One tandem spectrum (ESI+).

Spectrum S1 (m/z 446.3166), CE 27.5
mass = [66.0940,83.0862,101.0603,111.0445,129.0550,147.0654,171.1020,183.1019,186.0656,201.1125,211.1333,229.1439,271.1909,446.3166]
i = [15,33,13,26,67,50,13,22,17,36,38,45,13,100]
By mass alone: 129.0550 C6H9O3+, 111.0445 C6H7O2+, 101.0603 C5H9O2+, 83.0862 C6H11+. No formula scored well. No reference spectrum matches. The spectrum may be mixed. Observed at 6.9 min.

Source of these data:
Species: Homo sapiens
Instrument: Thermo Q Exactive Orbitrap
Material: adipose tissue
Extract: hexane phase (neutral lipids)
Clinical group: healthy
Sample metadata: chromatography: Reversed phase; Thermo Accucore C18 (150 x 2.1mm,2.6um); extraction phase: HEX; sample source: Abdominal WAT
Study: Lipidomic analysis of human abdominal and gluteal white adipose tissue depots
